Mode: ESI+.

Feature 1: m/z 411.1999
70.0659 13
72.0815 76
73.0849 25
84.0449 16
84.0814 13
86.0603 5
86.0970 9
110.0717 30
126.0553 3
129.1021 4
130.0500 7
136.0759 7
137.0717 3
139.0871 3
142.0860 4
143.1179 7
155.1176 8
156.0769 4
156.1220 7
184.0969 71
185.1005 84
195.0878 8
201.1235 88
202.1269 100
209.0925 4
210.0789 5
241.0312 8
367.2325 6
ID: Small ions: 155.1176 C8H15N2O+, 143.1179 C7H15N2O+, 136.0759 C8H10NO+, 130.0500 C5H8NO3+, 110.0717 C5H8N3+, 86.0970 C5H12N+, 84.0449 C4H6NO+. Often a marker: 110.0717 (histidine immonium), 84.0449 (glutamate or glutamine fragment); isomers are possible. Formula: undetermined. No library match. It comes off at 2.5 min.

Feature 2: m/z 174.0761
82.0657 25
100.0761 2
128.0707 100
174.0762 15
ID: Ion C7H12NO4+, likely [M+H]+ of C7H11NO4; structure open. Likely class: Carboxylic acids and derivatives. Confidence 0.85. It comes off at 2.7 min.
Peaks: 174.0762 C7H12NO4+ (precursor); 128.0707 C6H10NO2+ (loss of CH2O2); 82.0657 C5H8N+ (loss of C2H4O4)

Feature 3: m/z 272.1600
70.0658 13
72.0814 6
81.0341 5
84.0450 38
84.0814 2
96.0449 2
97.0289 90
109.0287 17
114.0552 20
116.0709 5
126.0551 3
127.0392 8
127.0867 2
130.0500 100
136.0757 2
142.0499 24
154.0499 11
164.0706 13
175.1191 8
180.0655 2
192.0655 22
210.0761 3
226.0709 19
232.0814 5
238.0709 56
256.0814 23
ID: [M+H]+ of C12H21N3O4; a weak lead is Gly-Pro-Val, CC(C)C(NC(=O)C1CCCN1C(=O)CN)C(=O)O or something close to it. This scan alone may not settle the call. Confidence 0.50. It comes off at 2.7 min.
Candidates for C12H21N3O4 [M+H]+, with the chance of each: Gly-Pro-Val, CC(C)C(NC(=O)C1CCCN1C(=O)CN)C(=O)O (50%); none of these (50%)
Peaks: 164.0706 C9H10NO2+; 154.0499 C7H8NO3+; 142.0499 C6H8NO3+; 130.0500 C5H8NO3+; 127.0392 C6H7O3+; 116.0709 C5H10NO2+; 114.0552 C5H8NO2+; 109.0287 C6H5O2+; 97.0289 C5H5O2+; 84.0450 C4H6NO+; 81.0341 C5H5O+; 72.0814 C4H10N+; 70.0658 C4H8N+

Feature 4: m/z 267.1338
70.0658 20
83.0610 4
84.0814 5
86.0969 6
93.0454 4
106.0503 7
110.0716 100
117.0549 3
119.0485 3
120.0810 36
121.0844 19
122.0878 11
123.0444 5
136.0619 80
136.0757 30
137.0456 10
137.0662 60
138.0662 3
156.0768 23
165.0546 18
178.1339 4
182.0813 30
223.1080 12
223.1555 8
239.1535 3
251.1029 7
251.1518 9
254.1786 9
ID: Best ion formula, uncertain: C13H19N2O4+. It comes off at 2.8 min.

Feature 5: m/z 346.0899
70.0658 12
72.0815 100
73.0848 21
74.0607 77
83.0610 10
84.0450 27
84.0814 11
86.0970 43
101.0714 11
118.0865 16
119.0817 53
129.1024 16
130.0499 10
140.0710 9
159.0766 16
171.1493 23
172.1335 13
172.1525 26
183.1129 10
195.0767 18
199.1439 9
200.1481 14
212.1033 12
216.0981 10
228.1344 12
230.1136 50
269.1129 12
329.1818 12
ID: Small ions: 159.0766 C6H11N2O3+, 140.0710 C7H10NO2+, 130.0499 C5H8NO3+, 129.1024 C6H13N2O+, 119.0817 C4H11N2O2+, 118.0865 C5H12NO2+, 101.0714 C4H9N2O+, 86.0970 C5H12N+, 84.0814 C5H10N+, 84.0450 C4H6NO+, 83.0610 C4H7N2+. Often a marker: 86.0970 (leucine or isoleucine immonium), 84.0450 (glutamate or glutamine fragment); isomers are possible. Formula: undetermined. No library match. It comes off at 2.8 min.

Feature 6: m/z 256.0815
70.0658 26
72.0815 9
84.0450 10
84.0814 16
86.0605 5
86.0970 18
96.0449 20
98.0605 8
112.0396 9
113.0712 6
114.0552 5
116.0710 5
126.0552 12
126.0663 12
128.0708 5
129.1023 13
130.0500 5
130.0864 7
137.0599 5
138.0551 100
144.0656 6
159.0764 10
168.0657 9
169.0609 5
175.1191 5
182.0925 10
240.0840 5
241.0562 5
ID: Best ion formula, uncertain: C11H14NO6+. This ion alone may not settle the call. Confidence 0.76. It comes off at 2.8 min.
Peaks: 168.0657 C8H10NO3+ (loss of C3H4O3); 144.0656 C6H10NO3+; 138.0551 C7H8NO2+; 137.0599 C8H9O2+; 130.0500 C5H8NO3+; 128.0708 C6H10NO2+; 126.0552 C6H8NO2+; 116.0710 C5H10NO2+; 114.0552 C5H8NO2+; 112.0396 C5H6NO2+; 98.0605 C5H8NO+; 96.0449 C5H6NO+; 86.0605 C4H8NO+; 84.0814 C5H10N+; 84.0450 C4H6NO+; 72.0815 C4H10N+; 70.0658 C4H8N+

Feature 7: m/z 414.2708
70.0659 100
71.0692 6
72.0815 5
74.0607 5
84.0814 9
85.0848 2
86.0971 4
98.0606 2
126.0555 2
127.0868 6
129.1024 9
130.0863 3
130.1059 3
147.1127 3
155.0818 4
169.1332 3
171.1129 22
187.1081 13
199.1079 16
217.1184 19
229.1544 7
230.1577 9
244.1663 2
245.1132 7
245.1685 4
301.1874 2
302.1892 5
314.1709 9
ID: Ion C19H36N5O5+, likely [M+H]+ of C19H35N5O5; structure open. Confidence 0.76. It comes off at 2.8 min.
Peaks: 314.1709 C14H24N3O5+; 245.1132 C10H17N2O5+; 229.1544 C11H21N2O3+; 217.1184 C9H17N2O4+; 199.1079 C9H15N2O3+; 187.1081 C8H15N2O3+; 171.1129 C8H15N2O2+; 129.1024 C6H13N2O+; 127.0868 C6H11N2O+; 86.0971 C5H12N+; 84.0814 C5H10N+; 74.0607 C3H8NO+; 72.0815 C4H10N+; 70.0659 C4H8N+

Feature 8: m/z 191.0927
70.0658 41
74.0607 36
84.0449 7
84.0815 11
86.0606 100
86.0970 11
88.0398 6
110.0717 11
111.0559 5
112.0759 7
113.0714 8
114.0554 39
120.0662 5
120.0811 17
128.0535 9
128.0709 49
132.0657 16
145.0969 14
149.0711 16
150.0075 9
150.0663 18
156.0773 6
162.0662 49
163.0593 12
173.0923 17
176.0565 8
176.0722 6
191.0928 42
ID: Small ions: 128.0709 C6H10NO2+, 120.0811 C8H10N+, 114.0554 C5H8NO2+, 113.0714 C5H9N2O+, 112.0759 C6H10NO+, 111.0559 C5H7N2O+, 110.0717 C5H8N3+, 86.0970 C5H12N+, 86.0606 C4H8NO+, 84.0449 C4H6NO+. Often a marker: 120.0811 (phenylalanine immonium); isomers are possible. Formula: undetermined. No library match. It comes off at 2.8 min.

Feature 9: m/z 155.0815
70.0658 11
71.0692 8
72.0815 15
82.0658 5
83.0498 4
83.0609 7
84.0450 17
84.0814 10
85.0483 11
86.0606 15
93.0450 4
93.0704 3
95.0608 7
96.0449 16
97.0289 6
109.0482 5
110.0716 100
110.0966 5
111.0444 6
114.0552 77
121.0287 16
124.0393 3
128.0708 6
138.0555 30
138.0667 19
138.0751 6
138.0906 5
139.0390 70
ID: Ion formula C7H11N2O2+; adduct and structure open. It comes off at 2.9 min.

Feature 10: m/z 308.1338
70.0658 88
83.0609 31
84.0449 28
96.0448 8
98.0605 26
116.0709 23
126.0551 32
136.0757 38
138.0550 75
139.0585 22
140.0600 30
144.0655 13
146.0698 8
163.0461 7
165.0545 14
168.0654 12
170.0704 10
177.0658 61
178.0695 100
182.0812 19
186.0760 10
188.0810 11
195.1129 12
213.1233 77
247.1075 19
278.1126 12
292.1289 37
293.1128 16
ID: Ion formula C12H22NO8+; adduct and structure open. This scan alone may not settle the call. It comes off at 3.0 min.

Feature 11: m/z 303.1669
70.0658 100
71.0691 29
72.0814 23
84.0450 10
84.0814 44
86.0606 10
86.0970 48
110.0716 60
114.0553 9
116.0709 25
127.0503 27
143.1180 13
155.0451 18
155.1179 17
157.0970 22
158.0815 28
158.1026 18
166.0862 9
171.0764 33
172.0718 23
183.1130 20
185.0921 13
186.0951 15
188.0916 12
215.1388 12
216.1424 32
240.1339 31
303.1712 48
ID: Small ions: 172.0718 C6H10N3O3+, 171.0764 C7H11N2O3+, 158.0815 C7H12NO3+, 157.0970 C7H13N2O2+, 155.1179 C8H15N2O+, 155.0451 C6H7N2O3+, 143.1180 C7H15N2O+, 127.0503 C5H7N2O2+, 116.0709 C5H10NO2+, 114.0553 C5H8NO2+, 110.0716 C5H8N3+, 86.0970 C5H12N+, 86.0606 C4H8NO+, 84.0814 C5H10N+, 84.0450 C4H6NO+. Often a marker: 110.0716 (histidine immonium), 86.0970 (leucine or isoleucine immonium), 84.0814 (lysine or pipecolate immonium); isomers are possible. Formula: undetermined. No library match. It comes off at 3.0 min.

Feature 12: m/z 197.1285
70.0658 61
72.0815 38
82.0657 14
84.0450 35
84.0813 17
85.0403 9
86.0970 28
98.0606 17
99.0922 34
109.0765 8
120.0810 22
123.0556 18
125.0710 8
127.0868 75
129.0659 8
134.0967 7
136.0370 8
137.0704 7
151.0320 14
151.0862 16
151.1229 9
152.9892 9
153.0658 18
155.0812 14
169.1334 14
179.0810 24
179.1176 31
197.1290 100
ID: Ion formula C10H17N2O2+; adduct and structure open. This scan alone may not settle the call. Confidence 0.97. It comes off at 3.0 min.
Peaks: 197.1290 C10H17N2O2+ (precursor); 179.1176 C10H15N2O+ (loss of H2O); 169.1334 C9H17N2O+ (loss of CO); 155.0812 C7H11N2O2+ (loss of C3H6); 153.0658 C7H9N2O2+ (loss of C3H8); 151.1229 C9H15N2+ (loss of CH2O2); 151.0862 C8H11N2O+ (loss of C2H6O); 137.0704 C7H9N2O+ (loss of C3H8O); 134.0967 C9H12N+ (loss of CH5NO2); 129.0659 C5H9N2O2+ (loss of C5H8); 127.0868 C6H11N2O+ (loss of C4H6O); 125.0710 C6H9N2O+ (loss of C4H8O); 123.0556 C6H7N2O+ (loss of C4H10O); 120.0810 C8H10N+ (loss of C2H7NO2); 109.0765 C6H9N2+ (loss of C4H8O2); 99.0922 C5H11N2+ (loss of C5H6O2); 98.0606 C5H8NO+ (loss of C5H9NO); 86.0970 C5H12N+; 85.0403 C3H5N2O+; 84.0813 C5H10N+; 84.0450 C4H6NO+; 82.0657 C5H8N+; 72.0815 C4H10N+; 70.0658 C4H8N+

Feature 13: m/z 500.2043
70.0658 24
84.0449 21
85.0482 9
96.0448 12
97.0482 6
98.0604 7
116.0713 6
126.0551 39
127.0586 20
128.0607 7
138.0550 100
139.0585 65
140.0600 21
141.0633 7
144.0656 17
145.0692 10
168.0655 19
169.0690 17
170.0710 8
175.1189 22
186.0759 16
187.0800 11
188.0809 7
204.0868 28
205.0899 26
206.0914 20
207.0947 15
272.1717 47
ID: Small ions: 168.0655 C8H10NO3+, 144.0656 C6H10NO3+, 138.0550 C7H8NO2+, 126.0551 C6H8NO2+, 98.0604 C5H8NO+, 96.0448 C5H6NO+, 84.0449 C4H6NO+. Often a marker: 84.0449 (glutamate or glutamine fragment); isomers are possible. Formula: undetermined. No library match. It comes off at 3.1 min.

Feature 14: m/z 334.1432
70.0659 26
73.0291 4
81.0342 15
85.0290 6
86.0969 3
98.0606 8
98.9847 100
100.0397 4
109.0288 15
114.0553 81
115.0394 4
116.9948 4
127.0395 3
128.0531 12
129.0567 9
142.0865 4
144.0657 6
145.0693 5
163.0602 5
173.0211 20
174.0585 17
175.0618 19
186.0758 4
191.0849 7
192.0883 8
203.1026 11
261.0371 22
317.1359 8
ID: Best ion formula, uncertain: C21H20NO3+. The call may need more than this one scan. Much of the strong signal is not assigned to this ion. It comes off at 3.2 min.

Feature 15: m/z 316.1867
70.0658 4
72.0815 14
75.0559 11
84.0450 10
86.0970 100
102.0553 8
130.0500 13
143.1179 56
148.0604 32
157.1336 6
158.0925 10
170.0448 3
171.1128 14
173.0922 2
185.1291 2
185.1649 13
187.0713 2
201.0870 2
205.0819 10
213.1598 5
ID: Ion C14H26N3O5+, likely [M+H]+ of C14H25N3O5; structure open. Confidence 0.78. It comes off at 3.2 min.
Peaks: 213.1598 C11H21N2O2+; 205.0819 C7H13N2O5+; 185.1649 C10H21N2O+; 171.1128 C8H15N2O2+; 158.0925 C6H12N3O2+; 157.1336 C8H17N2O+; 148.0604 C5H10NO4+; 143.1179 C7H15N2O+; 130.0500 C5H8NO3+; 102.0553 C4H8NO2+; 86.0970 C5H12N+; 84.0450 C4H6NO+; 75.0559 C2H7N2O+; 72.0815 C4H10N+; 70.0658 C4H8N+

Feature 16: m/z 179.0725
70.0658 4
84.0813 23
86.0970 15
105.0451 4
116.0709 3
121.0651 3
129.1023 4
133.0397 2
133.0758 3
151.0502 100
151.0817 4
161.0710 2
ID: Formula: undetermined. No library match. It comes off at 3.2 min.

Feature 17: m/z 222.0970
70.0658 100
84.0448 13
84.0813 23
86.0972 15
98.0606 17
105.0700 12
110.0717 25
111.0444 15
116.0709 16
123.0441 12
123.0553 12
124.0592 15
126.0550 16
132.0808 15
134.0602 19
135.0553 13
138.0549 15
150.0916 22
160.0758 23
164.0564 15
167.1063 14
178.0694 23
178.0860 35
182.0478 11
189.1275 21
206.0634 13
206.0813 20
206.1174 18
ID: Ion C8H16NO6+, likely [M+H]+ of C8H15NO6; structure open. It comes off at 3.2 min.

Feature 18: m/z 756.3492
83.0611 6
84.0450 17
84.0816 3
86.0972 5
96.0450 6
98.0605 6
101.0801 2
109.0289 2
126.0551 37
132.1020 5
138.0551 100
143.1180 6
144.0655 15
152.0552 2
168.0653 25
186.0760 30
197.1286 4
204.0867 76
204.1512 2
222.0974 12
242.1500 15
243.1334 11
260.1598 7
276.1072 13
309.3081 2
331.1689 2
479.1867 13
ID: Small ions: 168.0653 C8H10NO3+, 144.0655 C6H10NO3+, 143.1180 C7H15N2O+, 138.0551 C7H8NO2+, 126.0551 C6H8NO2+, 98.0605 C5H8NO+, 96.0450 C5H6NO+, 84.0450 C4H6NO+. Often a marker: 84.0450 (glutamate or glutamine fragment); isomers are possible. Formula: undetermined. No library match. It comes off at 3.3 min.

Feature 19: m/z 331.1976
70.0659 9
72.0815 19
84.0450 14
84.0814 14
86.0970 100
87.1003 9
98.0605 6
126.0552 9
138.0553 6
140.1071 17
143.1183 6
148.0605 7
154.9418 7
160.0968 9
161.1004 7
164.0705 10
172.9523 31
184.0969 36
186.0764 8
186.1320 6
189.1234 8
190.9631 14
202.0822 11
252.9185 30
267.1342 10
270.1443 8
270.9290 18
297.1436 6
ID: Best ion formula, uncertain: C14H27N4O5+. The call may need more than this one scan. Confidence 0.63. It comes off at 3.3 min.
Candidates for C14H26N4O5 [M+H]+, with the chance of each: Ala-Leu-Gln, CC(C)CC(NC(=O)C(C)N)C(=O)NC(CCC(N)=O)C(=O)O (6%); Ile-Ala-Gln, CCC(C)C(N)C(=O)NC(C)C(=O)NC(CCC(N)=O)C(=O)O (3%); Leu-Ala-Gln, CC(C)CC(N)C(=O)NC(C)C(=O)NC(CCC(N)=O)C(=O)O (3%); Ala-Ile-Gln, CCC(C)C(NC(=O)C(C)N)C(=O)NC(CCC(N)=O)C(=O)O (3%); none of these (85%)
Peaks: 270.1443 C12H20N3O4+ (loss of C2H7NO); 267.1342 C13H19N2O4+ (loss of CH8N2O); 202.0822 C7H12N3O4+; 189.1234 C8H17N2O3+; 186.0764 C8H12NO4+; 184.0969 C9H14NO3+; 164.0705 C9H10NO2+; 160.0968 C7H14NO3+; 148.0605 C5H10NO4+; 143.1183 C7H15N2O+; 140.1071 C8H14NO+; 138.0553 C7H8NO2+; 126.0552 C6H8NO2+; 98.0605 C5H8NO+; 86.0970 C5H12N+; 84.0814 C5H10N+; 84.0450 C4H6NO+; 72.0815 C4H10N+; 70.0659 C4H8N+

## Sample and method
Source: Streptomyces clavuligerus
Acquired on: Q Exactive
Study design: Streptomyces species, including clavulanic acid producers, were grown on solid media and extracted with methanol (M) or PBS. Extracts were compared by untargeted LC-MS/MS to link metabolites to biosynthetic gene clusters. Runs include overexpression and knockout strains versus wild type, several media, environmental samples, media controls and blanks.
Genotype: nocE overexpression
Extract: methanol
Study: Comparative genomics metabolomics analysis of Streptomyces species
